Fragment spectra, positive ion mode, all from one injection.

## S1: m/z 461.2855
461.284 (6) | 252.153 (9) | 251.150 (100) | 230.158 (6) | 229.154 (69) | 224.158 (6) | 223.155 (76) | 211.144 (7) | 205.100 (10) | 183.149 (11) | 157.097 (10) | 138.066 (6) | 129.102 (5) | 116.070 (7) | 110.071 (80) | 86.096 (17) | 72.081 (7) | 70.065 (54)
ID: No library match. Candidate ion formulas, none certain: C23H37N6O4+ (score 0.23, explains 93%). By mass alone: 157.097 C7H13N2O2+, 138.066 C6H8N3O+, 129.102 C6H13N2O+, 116.070 C5H10NO2+, 110.071 C5H8N3+, 86.096 C5H12N+, 72.081 C4H10N+, 70.065 C4H8N+. It comes off at 8.2 min.

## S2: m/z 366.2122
366.213 (3) <precursor> | 269.160 (5) <C12H21N4O3+> | 253.129 (15) <C11H17N4O3+> | 252.153 (7) | 251.150 (100) <C12H19N4O2+> | 235.117 (11) | 234.123 (42) <C12H16N3O2+> | 223.155 (30) <C11H19N4O+> | 207.160 (3) | 203.102 (5) <C8H15N2O4+> | 178.133 (4) | 167.064 (4) | 166.061 (81) <C7H8N3O2+> | 156.077 (4) | 116.070 (7) <C5H10NO2+> | 110.071 (17) <C5H8N3+> | 86.096 (10) <C5H12N+> | 70.065 (8) <C4H8N+>
ID: Tentatively CC(C)CC(N)C(=O)NC(Cc1cnc[nH]1)C(=O)N1CCCC1C(=O)O or a related isomer (C17H27N5O4, [M+H]+). It comes off at 8.0 min.
Chance of each structure for C17H27N5O4 [M+H]+: CC(C)CC(N)C(=O)NC(Cc1cnc[nH]1)C(=O)N1CCCC1C(=O)O (0.22) | CCC(C)C(N)C(=O)NC(Cc1cnc[nH]1)C(=O)N1CCCC1C(=O)O (0.17) | not listed (0.61)

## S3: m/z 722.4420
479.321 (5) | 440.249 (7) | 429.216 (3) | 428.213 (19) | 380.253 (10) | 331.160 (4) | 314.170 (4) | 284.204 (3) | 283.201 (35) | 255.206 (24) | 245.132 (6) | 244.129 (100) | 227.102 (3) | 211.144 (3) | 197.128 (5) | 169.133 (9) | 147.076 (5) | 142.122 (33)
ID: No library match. No confident formula. By mass alone: 169.133 C9H17N2O+, 147.076 C5H11N2O3+, 142.122 C8H16NO+. It comes off at 8.0 min.

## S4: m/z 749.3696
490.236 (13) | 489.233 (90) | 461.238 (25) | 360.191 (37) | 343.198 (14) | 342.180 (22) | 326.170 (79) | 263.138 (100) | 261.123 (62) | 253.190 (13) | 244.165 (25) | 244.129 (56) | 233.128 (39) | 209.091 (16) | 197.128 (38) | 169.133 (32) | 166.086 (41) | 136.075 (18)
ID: Tentatively CSCCC(NC(=O)C(N)CCC(=O)O)C(=O)N1CCCC1C(=O)NC(Cc1ccccc1)C(=O)N1CCCC1C(=O)NC(CCCCN)C(=O)O or a related isomer (C35H53N7O9S, [M+H]+). Class: Polypeptides. What was isolated is the M+1 isotope of that ion. It comes off at 8.1 min.

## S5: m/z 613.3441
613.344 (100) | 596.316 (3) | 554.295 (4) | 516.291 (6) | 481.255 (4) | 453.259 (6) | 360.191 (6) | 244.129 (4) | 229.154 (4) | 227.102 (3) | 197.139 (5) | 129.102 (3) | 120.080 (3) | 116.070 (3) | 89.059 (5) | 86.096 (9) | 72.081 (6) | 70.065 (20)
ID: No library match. No confident formula. Precursor loses NH3 to 596.316. By mass alone: 129.102 C6H13N2O+, 120.080 C8H10N+, 116.070 C5H10NO2+, 89.059 C4H9O2+, 86.096 C5H12N+, 72.081 C4H10N+, 70.065 C4H8N+. It comes off at 8.2 min.

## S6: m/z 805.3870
528.284 (12) | 527.281 (100) | 509.271 (3) | 430.228 (14) | 429.217 (3) | 428.213 (23) | 410.202 (5) <C18H28N5O6+> | 331.161 (4) | 323.170 (7) <C15H23N4O4+> | 315.165 (3) | 279.116 (5) | 251.121 (5) | 245.128 (2) | 244.165 (5) <C11H22N3O3+> | 229.154 (5) <C11H21N2O3+> | 226.118 (8) <C10H16N3O3+> | 217.133 (3) | 195.112 (3)
ID: Ion C37H57N8O10S+, likely [M+H]+ of C37H56N8O10S; structure open. It comes off at 8.1 min.
Chance of each structure for C37H56N8O10S [M+H]+: CSCCC(N)C(=O)NC(Cc1ccccc1)C(=O)N1CCCC1C(=O)N1CCCC1C(=O)NC(CCC(N)=O)C(=O)NC(CO)C(=O)NC(C(=O)O)C(C)C (in silico) (0.21) | not listed (0.79)

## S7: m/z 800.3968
800.397 (31) <precursor> | 558.327 (13) | 461.275 (5) | 459.204 (4) | 362.181 (3) | 340.132 (17) | 315.210 (8) | 314.207 (100) <C15H28N3O4+> | 296.196 (9) <C15H26N3O3+> | 245.128 (5) <C14H17N2O2+> | 244.128 (6) <C10H18N3O4+> | 229.154 (5) <C11H21N2O3+> | 217.154 (9) <C10H21N2O3+> | 217.133 (19) <C13H17N2O+> | 211.144 (3) | 199.143 (3) | 154.122 (5) <C9H16NO+> | 84.080 (4) <C5H10N+>
ID: Best ion formula, uncertain: C39H58N7O9S+. It comes off at 8.1 min.

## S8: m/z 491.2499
344.181 (2) | 279.133 (3) | 263.138 (22) <C14H19N2O3+> | 245.127 (2) | 235.143 (13) <C13H19N2O2+> | 230.158 (5) | 229.154 (100) <C11H21N2O3+> | 229.118 (2) | 227.102 (2) | 217.133 (3) | 201.122 (2) | 183.149 (2) | 136.075 (9) <C8H10NO+> | 120.080 (2) | 116.070 (2) | 86.096 (4) | 72.081 (6) <C4H10N+> | 70.065 (49) <C4H8N+>
ID: Tentatively CCC(C)C(NC(=O)C(N)CC(=O)O)C(=O)N1CCCC1C(=O)NC(Cc1ccccc1)C(=O)O or a related isomer (C24H34N4O7, [M+H]+). It comes off at 8.2 min.
Chance of each structure for C24H34N4O7 [M+H]+: CC(C)C(NC(=O)C(N)CCC(=O)O)C(=O)N1CCCC1C(=O)NC(Cc1ccccc1)C(=O)O (in silico) (0.10) | CCC(C)C(NC(=O)C(N)CC(=O)O)C(=O)N1CCCC1C(=O)NC(Cc1ccccc1)C(=O)O (0.05) | CC(C)C(N)C(=O)NC(CCC(=O)O)C(=O)N1CCCC1C(=O)NC(Cc1ccccc1)C(=O)O (in silico) (0.04) | not listed (0.81)

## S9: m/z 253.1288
253.129 (6) <precursor> | 237.134 (14) | 236.122 (3) | 235.118 (34) <C11H15N4O2+> | 212.139 (3) | 195.112 (100) <C10H15N2O2+> | 194.128 (30) <C10H16N3O+> | 156.076 (10) <C6H10N3O2+> | 138.066 (4) | 129.102 (2) | 120.080 (3) | 116.070 (10) <C5H10NO2+> | 111.074 (2) | 110.071 (42) <C5H8N3+> | 86.096 (4) | 73.065 (6) <C4H9O+> | 70.065 (6) <C4H8N+> | 59.049 (4) <C3H7O+>
ID: Tentatively Histidylproline, NC(Cc1c[nH]cn1)C(=O)N1CCCC1C(=O)O or a related isomer (C11H16N4O3, [M+H]+). Class: Carboxylic acids and derivatives. It comes off at 8.2 min.
Chance of each structure for C11H16N4O3 [M+H]+: Histidylproline, NC(Cc1c[nH]cn1)C(=O)N1CCCC1C(=O)O (0.21) | Pro-His, O=C(O)C(Cc1cnc[nH]1)NC(=O)C1CCCN1 (0.05) | not listed (0.74)

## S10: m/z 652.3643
634.354 (1) | 440.249 (6) <C20H34N5O6+> | 409.279 (2) | 381.285 (2) | 314.170 (6) <C14H24N3O5+> | 311.216 (2) | 310.212 (16) <C16H28N3O3+> | 296.196 (1) | 245.132 (6) | 244.128 (100) <C10H18N3O4+> | 227.102 (2) | 226.117 (1) | 213.159 (11) <C11H21N2O2+> | 197.128 (11) <C10H17N2O2+> | 185.164 (4) <C10H21N2O+> | 169.133 (14) <C9H17N2O+> | 147.076 (6) <C5H11N2O3+> | 70.065 (12) <C4H8N+>
ID: Ion C30H50N7O9+, likely [M+H]+ of C30H49N7O9; structure open. It comes off at 8.1 min.

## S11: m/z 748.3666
748.367 (22) <precursor> | 730.357 (8) <C35H52N7O8S+> | 683.357 (8) | 619.325 (5) <C30H47N6O6S+> | 489.288 (6) | 488.285 (33) | 391.233 (6) <C20H31N4O4+> | 358.142 (9) | 340.131 (5) | 261.090 (17) | 245.168 (9) | 245.128 (13) <C14H17N2O2+> | 244.165 (100) <C11H22N3O3+> | 233.095 (6) | 226.154 (14) <C11H20N3O2+> | 217.133 (23) <C13H17N2O+> | 147.112 (6) <C6H15N2O2+> | 129.102 (7) <C6H13N2O+>
ID: Tentatively CSCCC(NC(=O)C(N)CCC(=O)O)C(=O)N1CCCC1C(=O)NC(Cc1ccccc1)C(=O)N1CCCC1C(=O)NC(CCCCN)C(=O)O or a related isomer (C35H53N7O9S, [M+H]+). Class: Polypeptides. It comes off at 8.1 min.
Chance of each structure for C35H53N7O9S [M+H]+: CSCCC(NC(=O)C(N)CCC(=O)O)C(=O)N1CCCC1C(=O)NC(Cc1ccccc1)C(=O)N1CCCC1C(=O)NC(CCCCN)C(=O)O (0.54) | not listed (0.46)

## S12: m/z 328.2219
328.222 (47) <precursor> | 244.129 (10) <C10H18N3O4+> | 230.157 (9) | 229.154 (85) <C11H21N2O3+> | 216.142 (6) | 215.138 (90) <C10H19N2O3+> | 213.159 (19) <C11H21N2O2+> | 211.143 (27) <C11H19N2O2+> | 197.128 (11) <C10H17N2O2+> | 186.168 (9) | 185.164 (100) <C10H21N2O+> | 183.149 (45) <C10H19N2O+> | 169.133 (15) <C9H17N2O+> | 126.127 (31) <C8H16N+> | 116.070 (89) <C5H10NO2+> | 86.096 (56) <C5H12N+> | 72.081 (39) <C4H10N+> | 70.065 (54) <C4H8N+>
ID: Tentatively Leu-Val-Pro, CC(C)CC(N)C(=O)NC(C(=O)N1CCCC1C(=O)O)C(C)C or a related isomer (C16H29N3O4, [M+H]+). Class: Carboxylic acids and derivatives. It comes off at 8.0 min.
Chance of each structure for C16H29N3O4 [M+H]+: Ile-Val-Pro, CCC(C)C(N)C(=O)NC(C(=O)N1CCCC1C(=O)O)C(C)C (0.14) | Leu-Val-Pro, CC(C)CC(N)C(=O)NC(C(=O)N1CCCC1C(=O)O)C(C)C (0.06) | Val-Ile-Pro, CCC(C)C(NC(=O)C(N)C(C)C)C(=O)N1CCCC1C(=O)O (0.06) | not listed (0.74)

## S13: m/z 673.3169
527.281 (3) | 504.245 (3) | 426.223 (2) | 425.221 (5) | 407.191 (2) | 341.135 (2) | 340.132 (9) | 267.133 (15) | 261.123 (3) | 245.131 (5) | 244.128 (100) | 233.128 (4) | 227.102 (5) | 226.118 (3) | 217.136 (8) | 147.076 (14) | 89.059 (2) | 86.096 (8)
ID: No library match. No confident formula. By mass alone: 147.076 C5H11N2O3+, 86.096 C5H12N+. It comes off at 8.3 min.

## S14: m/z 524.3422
341.218 (59) <C16H29N4O4+> | 326.207 (9) <C16H28N3O4+> | 314.170 (4) <C14H24N3O5+> | 312.191 (18) <C15H26N3O4+> | 310.212 (24) <C16H28N3O3+> | 244.165 (10) <C11H22N3O3+> | 244.129 (7) <C10H18N3O4+> | 229.154 (6) <C11H21N2O3+> | 215.138 (4) <C10H19N2O3+> | 213.159 (23) <C11H21N2O2+> | 198.132 (6) | 197.128 (100) <C10H17N2O2+> | 185.164 (15) <C10H21N2O+> | 169.133 (58) <C9H17N2O+> | 116.070 (23) <C5H10NO2+> | 86.096 (7) <C5H12N+> | 72.081 (6) <C4H10N+> | 70.065 (59) <C4H8N+>
ID: Tentatively CC(C)CC(NC(=O)C(N)C(C)C)C(=O)N1CCCC1C(=O)NC(C(=O)N1CCCC1C(=O)O)C(C)C or a related isomer (C26H45N5O6, [M+H]+). Class: Polypeptides. It comes off at 8.1 min.

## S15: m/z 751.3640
489.233 (98) <C24H33N4O7+> | 461.238 (27) <C23H33N4O6+> | 449.311 (23) <C24H41N4O4+> | 360.191 (38) <C19H26N3O4+> | 343.198 (17) <C17H29NO6+•> | 342.180 (22) <C19H24N3O3+> | 326.170 (77) <C15H24N3O5+> | 263.138 (100) <C14H19N2O3+> | 261.123 (57) <C14H17N2O3+> | 253.191 (24) <C14H25N2O2+> | 244.164 (17) <C11H22N3O3+> | 244.129 (75) <C10H18N3O4+> | 233.128 (39) <C13H17N2O2+> | 209.092 (17) <C10H13N2O3+> | 197.128 (39) <C10H17N2O2+> | 169.133 (35) <C9H17N2O+> | 166.086 (38) <C9H12NO2+> | 136.075 (17) <C8H10NO+>
ID: [M+H]+ of C38H50N6O10; probably CC(C)C(NC(=O)C1CCCN1C(=O)C(N)Cc1ccc(O)cc1)C(=O)NC(CCC(=O)O)C(=O)N1CCCC1C(=O)NC(Cc1ccccc1)C(=O)O or a near isomer. Class: Carboxylic acids and derivatives. It comes off at 8.1 min.
Chance of each structure for C38H50N6O10 [M+H]+: CC(C)C(NC(=O)C1CCCN1C(=O)C(N)Cc1ccc(O)cc1)C(=O)NC(CCC(=O)O)C(=O)N1CCCC1C(=O)NC(Cc1ccccc1)C(=O)O (0.76) | not listed (0.24)

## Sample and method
Source: Archangium primigenium
MS platform: Orbitrap Fusion
Sample: method: Orbitrap Fusion
Project: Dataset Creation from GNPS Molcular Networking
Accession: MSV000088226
